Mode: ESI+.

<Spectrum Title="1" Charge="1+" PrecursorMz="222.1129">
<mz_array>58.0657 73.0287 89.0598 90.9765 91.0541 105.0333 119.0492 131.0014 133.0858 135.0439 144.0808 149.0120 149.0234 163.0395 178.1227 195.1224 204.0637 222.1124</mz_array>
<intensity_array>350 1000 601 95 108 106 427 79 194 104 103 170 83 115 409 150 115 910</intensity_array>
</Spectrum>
Best ion formula, uncertain: C12H16NO3+. Confidence 0.61. RT 53 s.
Peaks: 58.0657 C3H8N+ (C9H8O3 lost) | 73.0287 C3H5O2+ (C9H11NO lost) | 91.0541 C7H7+ (C5H9NO3 lost) | 105.0333 C7H5O+ (C5H11NO2 lost) | 119.0492 C8H7O+ (C4H9NO2 lost) | 135.0439 C8H7O2+ (C4H9NO lost) | 144.0808 C10H10N+ (C2H6O3 lost) | 149.0234 C8H5O3+ (C4H11N lost) | 163.0395 C9H7O3+ (C3H9N lost) | 178.1227 C11H16NO+ (CO2 lost) | 222.1124 precursor

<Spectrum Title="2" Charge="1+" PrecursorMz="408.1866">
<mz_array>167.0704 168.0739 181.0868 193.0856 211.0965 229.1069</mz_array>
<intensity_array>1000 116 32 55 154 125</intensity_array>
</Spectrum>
[M+NH4]+ of C17H26O10; a weak lead is COc1cc(CC(O)CO)cc(OC)c1OC1OC(CO)C(O)C(O)C1O or something close to it. Confidence 0.53. RT 57 s.
Peaks: 167.0704 C9H11O3+ | 193.0856 C11H13O3+ | 211.0965 C11H15O4+ (C6H15NO6 lost) | 229.1069 C11H17O5+ (C6H13NO5 lost)
Chance of each structure for C17H26O10 [M+NH4]+: 0.53 COc1cc(CC(O)CO)cc(OC)c1OC1OC(CO)C(O)C(O)C1O | 0.10 Todatriol glucoside, COc1cc(CC(O)COC2OC(CO)C(O)C(O)C2O)cc(O)c1OC | 0.06 COc1cc(CC(O)COC2OC(CO)C(O)C(O)C2O)cc(OC)c1O | 0.31 other

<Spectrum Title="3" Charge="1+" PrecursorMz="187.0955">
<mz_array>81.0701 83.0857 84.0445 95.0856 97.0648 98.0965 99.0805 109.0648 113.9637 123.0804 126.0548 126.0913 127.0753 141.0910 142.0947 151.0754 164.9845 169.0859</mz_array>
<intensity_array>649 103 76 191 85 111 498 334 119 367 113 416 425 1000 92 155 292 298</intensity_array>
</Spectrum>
Likely formula C9H14O4 ([M+H]+, ion C9H15O4+). This scan alone may not settle the call. Confidence 0.74. RT 54 s.
Peaks: 81.0701 C6H9+ (C3H6O4 lost) | 83.0857 C6H11+ (C3H4O4 lost) | 95.0856 C7H11+ (C2H4O4 lost) | 97.0648 C6H9O+ (C3H6O3 lost) | 99.0805 C6H11O+ (C3H4O3 lost) | 109.0648 C7H9O+ (C2H6O3 lost) | 123.0804 C8H11O+ (CH2O2 + H2O lost) | 127.0753 C7H11O2+ (C2H4O2 lost) | 141.0910 C8H13O2+ (CH2O2 lost) | 151.0754 C9H11O2+ (2 H2O lost) | 169.0859 C9H13O3+ (H2O lost)

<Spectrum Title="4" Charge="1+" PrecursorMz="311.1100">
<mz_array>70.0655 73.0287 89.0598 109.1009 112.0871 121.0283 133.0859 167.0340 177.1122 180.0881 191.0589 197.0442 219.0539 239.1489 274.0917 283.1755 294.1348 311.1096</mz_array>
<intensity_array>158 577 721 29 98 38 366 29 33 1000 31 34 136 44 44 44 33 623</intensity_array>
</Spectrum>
By mass alone: 89.0598 C4H9O2+, 73.0287 C3H5O2+, 70.0655 C4H8N+. RT 47 s.

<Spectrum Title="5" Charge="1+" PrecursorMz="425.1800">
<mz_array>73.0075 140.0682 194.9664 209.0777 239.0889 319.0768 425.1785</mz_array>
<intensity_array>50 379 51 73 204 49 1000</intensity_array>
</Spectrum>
Best ion formula, uncertain: C19H30NaO9+. This ion alone may not settle the call. RT 51 s.

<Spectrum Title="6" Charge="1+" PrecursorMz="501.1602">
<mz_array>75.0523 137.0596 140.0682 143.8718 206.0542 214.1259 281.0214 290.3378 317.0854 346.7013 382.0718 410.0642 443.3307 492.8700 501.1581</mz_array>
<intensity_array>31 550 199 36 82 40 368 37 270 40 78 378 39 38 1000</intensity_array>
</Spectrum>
Likely formula C20H30O13 ([M+Na]+, ion C20H30NaO13+). Class: Organooxygen compounds. This scan alone may not settle the call. Confidence 0.91. RT 51 s.
Peaks: 137.0596 C8H9O2+ | 206.0542 C9H11NaO4+• | 501.1581 precursor

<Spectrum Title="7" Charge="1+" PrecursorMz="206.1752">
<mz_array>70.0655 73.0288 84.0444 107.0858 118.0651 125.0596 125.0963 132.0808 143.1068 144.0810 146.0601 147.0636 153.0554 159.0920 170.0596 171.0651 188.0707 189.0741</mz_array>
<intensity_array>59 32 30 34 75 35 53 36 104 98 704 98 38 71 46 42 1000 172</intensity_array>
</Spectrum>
Best ion formula, uncertain: C10H24NO3+. This scan alone may not settle the call. Some main peaks are unassigned, so the spectrum may be mixed. RT 59 s.

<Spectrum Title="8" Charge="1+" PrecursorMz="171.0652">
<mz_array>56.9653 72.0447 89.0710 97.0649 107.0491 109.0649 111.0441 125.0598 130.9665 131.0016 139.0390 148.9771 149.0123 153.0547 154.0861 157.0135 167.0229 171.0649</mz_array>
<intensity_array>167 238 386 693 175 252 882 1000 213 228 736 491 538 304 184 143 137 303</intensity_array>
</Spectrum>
Likely formula C8H10O4 ([M+H]+, ion C8H11O4+). Confidence 0.84. RT 60 s.
Peaks: 97.0649 C6H9O+ (C2H2O3 lost) | 107.0491 C7H7O+ (CH2O2 + H2O lost) | 109.0649 C7H9O+ (CH2O3 lost) | 111.0441 C6H7O2+ (C2H4O2 lost) | 125.0598 C7H9O2+ (CH2O2 lost) | 139.0390 C7H7O3+ (CH4O lost) | 153.0547 C8H9O3+ (H2O lost) | 171.0649 precursor

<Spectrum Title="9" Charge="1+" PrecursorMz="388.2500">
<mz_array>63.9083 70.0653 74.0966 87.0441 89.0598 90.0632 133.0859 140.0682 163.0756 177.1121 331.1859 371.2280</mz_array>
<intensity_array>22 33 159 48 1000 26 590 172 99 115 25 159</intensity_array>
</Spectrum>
By mass alone: 89.0598 C4H9O2+, 74.0966 C4H12N+. Candidate ion formulas, none certain: C20H38NO4S+ (score 0.18, explains 72%). RT 51 s.

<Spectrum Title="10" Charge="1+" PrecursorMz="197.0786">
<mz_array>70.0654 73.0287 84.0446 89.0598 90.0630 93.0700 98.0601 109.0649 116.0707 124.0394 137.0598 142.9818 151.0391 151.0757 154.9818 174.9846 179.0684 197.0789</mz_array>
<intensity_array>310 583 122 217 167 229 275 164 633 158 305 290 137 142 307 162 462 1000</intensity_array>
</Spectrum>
Mass differences fit H2O to 179.0684. By mass alone: 116.0707 C5H10NO2+, 89.0598 C4H9O2+, 73.0287 C3H5O2+. RT 54 s.

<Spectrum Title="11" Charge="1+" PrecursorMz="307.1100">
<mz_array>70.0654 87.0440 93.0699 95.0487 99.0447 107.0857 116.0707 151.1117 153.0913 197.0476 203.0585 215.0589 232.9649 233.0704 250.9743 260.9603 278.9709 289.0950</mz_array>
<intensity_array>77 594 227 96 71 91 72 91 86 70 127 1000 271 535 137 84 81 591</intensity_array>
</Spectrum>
By mass alone: 116.0707 C5H10NO2+, 107.0857 C8H11+, 99.0447 C5H7O2+, 93.0699 C7H9+, 87.0440 C4H7O2+, 70.0654 C4H8N+. RT 50 s.

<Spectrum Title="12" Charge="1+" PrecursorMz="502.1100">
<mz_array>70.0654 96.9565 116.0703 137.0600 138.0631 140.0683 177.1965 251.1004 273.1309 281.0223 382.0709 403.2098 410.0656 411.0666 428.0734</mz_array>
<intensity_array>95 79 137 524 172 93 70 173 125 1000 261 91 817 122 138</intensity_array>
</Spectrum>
By mass alone: 116.0703 C5H10NO2+, 70.0654 C4H8N+. RT 55 s.

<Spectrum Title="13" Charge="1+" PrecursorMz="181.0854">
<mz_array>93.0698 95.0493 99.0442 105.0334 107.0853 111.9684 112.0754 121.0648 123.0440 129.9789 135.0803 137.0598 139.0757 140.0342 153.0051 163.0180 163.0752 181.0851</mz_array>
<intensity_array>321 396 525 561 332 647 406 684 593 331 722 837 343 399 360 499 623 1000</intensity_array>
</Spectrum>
Mass differences fit H2O to 163.0752, C2H2O to 139.0757, CH2O2 to 135.0803, C2H4O2 to 121.0648. By mass alone: 107.0853 C8H11+, 93.0698 C7H9+. RT 49 s.

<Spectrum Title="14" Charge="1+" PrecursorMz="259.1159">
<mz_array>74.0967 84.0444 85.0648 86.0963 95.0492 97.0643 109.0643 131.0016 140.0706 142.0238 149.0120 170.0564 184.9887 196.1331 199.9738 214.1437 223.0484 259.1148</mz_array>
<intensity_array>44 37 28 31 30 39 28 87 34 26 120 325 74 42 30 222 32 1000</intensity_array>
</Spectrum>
Mass differences fit C6H10O5 to 97.0643. By mass alone: 86.0963 C5H12N+, 84.0444 C4H6NO+, 74.0967 C4H12N+. RT 47 s.

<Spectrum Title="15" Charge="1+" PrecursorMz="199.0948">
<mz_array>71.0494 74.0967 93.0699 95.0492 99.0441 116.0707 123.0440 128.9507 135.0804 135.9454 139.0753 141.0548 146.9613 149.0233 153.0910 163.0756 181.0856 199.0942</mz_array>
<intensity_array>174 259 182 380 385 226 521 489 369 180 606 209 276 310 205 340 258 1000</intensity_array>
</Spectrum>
By mass alone: 93.0699 C7H9+. RT 52 s.

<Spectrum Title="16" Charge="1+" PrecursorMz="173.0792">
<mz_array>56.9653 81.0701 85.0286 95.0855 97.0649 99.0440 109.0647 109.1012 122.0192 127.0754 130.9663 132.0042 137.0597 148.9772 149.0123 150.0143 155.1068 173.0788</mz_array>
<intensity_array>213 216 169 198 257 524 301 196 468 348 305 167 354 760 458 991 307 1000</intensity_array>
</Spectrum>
Best ion formula, uncertain: C6H14NaO4+. This spectrum alone may not be enough to confirm it. Some main peaks are unassigned, so the spectrum may be mixed. RT 51 s.

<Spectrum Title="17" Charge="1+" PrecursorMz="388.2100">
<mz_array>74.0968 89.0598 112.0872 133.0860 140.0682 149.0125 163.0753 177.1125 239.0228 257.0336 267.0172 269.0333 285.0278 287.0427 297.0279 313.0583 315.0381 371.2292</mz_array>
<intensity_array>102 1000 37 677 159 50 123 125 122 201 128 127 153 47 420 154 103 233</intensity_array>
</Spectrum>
Best ion formula, uncertain: C22H30NO5+. This scan alone may not settle the call. Confidence 0.77. RT 57 s.
Peaks: 74.0968 C4H12N+ | 163.0753 C10H11O2+
Chance of each structure for C22H29NO5 [M+H]+: 0.32 CCOC(=O)c1cc(C(C)(C)C)oc1CNC(=O)c1c(C)oc2c1CCCC2 | 0.68 other

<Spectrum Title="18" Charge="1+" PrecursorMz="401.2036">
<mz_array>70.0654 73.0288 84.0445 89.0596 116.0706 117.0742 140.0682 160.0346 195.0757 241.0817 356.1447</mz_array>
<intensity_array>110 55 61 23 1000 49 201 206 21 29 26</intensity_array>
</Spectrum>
By mass alone: 116.0706 C5H10NO2+, 84.0445 C4H6NO+, 73.0288 C3H5O2+, 70.0654 C4H8N+. RT 51 s.

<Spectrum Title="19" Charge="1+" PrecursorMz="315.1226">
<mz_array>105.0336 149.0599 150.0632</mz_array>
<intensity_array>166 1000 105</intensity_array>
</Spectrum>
Likely Diethylene glycol dibenzoate, O=C(OCCOCCOC(=O)c1ccccc1)c1ccccc1 (C18H18O5, [M+H]+). Confidence 0.84. RT 56 s.
Peaks: 105.0336 C7H5O+ benzoyl | 149.0599 C9H9O2+ (piece *CCOC(=O)c1ccccc1)
Chance of each structure for C18H18O5 [M+H]+: 0.84 Diethylene glycol dibenzoate, O=C(OCCOCCOC(=O)c1ccccc1)c1ccccc1 | 0.16 other

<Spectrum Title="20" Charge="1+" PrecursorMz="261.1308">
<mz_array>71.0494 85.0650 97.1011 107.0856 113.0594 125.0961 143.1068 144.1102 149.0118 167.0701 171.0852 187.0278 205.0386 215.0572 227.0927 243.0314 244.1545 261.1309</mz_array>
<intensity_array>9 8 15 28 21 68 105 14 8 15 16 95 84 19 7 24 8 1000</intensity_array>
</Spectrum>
The ion is C10H22NaO6+. This ion alone may not settle the call. RT 60 s.

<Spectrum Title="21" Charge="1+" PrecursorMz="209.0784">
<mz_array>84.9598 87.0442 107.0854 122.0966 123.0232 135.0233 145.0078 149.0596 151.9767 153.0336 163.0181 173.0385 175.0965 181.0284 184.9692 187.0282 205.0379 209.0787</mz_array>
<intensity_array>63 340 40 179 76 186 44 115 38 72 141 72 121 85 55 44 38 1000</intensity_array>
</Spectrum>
Best ion formula, uncertain: C9H14NaO4+. RT 59 s.

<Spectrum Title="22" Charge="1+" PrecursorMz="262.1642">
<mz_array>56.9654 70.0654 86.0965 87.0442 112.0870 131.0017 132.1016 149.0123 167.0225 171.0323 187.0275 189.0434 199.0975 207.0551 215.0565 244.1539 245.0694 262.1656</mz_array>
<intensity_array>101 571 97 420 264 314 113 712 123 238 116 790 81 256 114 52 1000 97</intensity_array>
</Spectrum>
The ion is C12H24NO5+. This scan alone may not settle the call. Some main peaks are unassigned, so the spectrum may be mixed. RT 52 s.

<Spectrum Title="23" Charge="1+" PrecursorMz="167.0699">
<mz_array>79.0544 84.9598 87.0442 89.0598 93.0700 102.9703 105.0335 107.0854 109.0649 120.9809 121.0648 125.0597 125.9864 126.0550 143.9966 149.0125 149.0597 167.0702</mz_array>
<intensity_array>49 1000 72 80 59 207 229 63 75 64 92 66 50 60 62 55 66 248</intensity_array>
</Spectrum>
The ion is C9H11O3+. Some main peaks are unassigned, so the spectrum may be mixed. RT 47 s.

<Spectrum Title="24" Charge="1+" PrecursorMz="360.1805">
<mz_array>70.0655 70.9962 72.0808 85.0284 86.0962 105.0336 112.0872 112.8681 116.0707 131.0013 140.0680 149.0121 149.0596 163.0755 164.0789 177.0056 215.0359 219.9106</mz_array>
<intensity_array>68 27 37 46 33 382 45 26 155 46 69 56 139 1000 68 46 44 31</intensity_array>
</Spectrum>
[M+NH4]+ of C20H22O5; best candidate, uncertain: Di(propylene glycol) dibenzoate, CC(COCC(C)OC(=O)c1ccccc1)OC(=O)c1ccccc1. Class: Benzene and substituted derivatives. Confidence 0.60. RT 59 s.
Peaks: 85.0284 C4H5O2+ | 105.0336 C7H5O+ | 149.0596 C9H9O2+ | 163.0755 C10H11O2+ (C10H15NO3 lost)
Chance of each structure for C20H22O5 [M+NH4]+: 0.60 Di(propylene glycol) dibenzoate, CC(COCC(C)OC(=O)c1ccccc1)OC(=O)c1ccccc1 | 0.14 2-(2-benzoyloxypropoxy)propyl benzoate, CC(COC(=O)c1ccccc1)OCC(C)OC(=O)c1ccccc1 | 0.06 2-(1-benzoyloxypropan-2-yloxy)propyl benzoate, CC(COC(=O)c1ccccc1)OC(C)COC(=O)c1ccccc1 | 0.04 3-(3-benzoyloxypropoxy)propyl benzoate, O=C(OCCCOCCCOC(=O)c1ccccc1)c1ccccc1 | 0.16 other

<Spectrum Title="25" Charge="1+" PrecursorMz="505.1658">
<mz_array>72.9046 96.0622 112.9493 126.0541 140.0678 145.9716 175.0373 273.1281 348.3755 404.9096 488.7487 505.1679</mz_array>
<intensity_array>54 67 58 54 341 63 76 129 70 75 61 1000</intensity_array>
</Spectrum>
Best ion formula, uncertain: C23H30NaO11+. This scan alone may not settle the call. RT 55 s.

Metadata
Species: Homo sapiens
Acquired on: Q Exactive
Method: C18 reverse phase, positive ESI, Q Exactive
Material: feces
Time: day 1
Extract: ethanol-water (9:1)
Tags: SEED, untargeted metabolomics, fecal
